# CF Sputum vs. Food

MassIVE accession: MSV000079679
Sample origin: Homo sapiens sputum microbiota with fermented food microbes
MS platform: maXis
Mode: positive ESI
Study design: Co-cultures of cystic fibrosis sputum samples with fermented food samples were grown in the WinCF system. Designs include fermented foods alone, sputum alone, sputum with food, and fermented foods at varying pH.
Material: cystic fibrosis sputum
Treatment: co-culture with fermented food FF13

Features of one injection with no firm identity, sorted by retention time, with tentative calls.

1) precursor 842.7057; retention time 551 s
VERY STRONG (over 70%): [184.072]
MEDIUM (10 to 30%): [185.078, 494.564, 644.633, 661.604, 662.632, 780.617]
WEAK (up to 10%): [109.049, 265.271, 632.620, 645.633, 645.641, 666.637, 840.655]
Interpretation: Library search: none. No confident formula. Low-mass fragments fit 109.049 C3H9O4+.

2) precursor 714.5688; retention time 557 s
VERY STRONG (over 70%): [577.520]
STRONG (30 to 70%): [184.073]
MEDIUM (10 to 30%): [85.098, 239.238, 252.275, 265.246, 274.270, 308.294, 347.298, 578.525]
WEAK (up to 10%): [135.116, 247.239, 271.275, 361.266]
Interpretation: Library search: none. No confident formula. Low-mass fragments fit 135.116 C10H15+.

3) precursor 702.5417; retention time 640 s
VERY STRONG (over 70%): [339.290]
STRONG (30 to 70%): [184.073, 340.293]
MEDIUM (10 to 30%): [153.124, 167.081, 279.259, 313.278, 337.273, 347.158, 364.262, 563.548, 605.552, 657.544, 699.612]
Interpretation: Likely formula C39H76NO7P ([M+H]+, ion C39H77NO7P+).

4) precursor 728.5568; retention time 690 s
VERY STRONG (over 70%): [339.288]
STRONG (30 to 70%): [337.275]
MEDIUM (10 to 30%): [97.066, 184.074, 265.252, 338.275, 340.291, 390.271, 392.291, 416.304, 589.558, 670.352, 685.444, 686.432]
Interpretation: Ion formula probably C41H79NO7P+.

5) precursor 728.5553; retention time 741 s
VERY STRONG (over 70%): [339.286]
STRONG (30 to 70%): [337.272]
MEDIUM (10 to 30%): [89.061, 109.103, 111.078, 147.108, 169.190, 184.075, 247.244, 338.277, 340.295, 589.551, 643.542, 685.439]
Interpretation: Ion formula probably C41H79NO7P+. A better scan would help confirm this.

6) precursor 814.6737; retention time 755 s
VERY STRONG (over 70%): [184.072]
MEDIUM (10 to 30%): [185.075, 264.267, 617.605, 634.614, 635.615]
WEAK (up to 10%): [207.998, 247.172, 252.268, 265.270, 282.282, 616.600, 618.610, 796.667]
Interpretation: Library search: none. No confident formula. Losses from the precursor: C6H12O6 to 634.614.

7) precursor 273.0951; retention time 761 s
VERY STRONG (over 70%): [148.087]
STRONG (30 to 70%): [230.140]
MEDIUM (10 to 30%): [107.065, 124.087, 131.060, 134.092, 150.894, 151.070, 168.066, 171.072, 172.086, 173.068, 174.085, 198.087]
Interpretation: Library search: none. No confident formula. Low-mass fragments fit 168.066 C8H10NO3+, 148.087 C8H10N3+, 124.087 C6H10N3+.

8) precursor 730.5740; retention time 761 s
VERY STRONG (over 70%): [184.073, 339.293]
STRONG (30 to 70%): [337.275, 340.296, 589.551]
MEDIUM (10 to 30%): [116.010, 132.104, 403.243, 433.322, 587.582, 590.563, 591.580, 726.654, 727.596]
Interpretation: The ion is C41H81NO7P+.
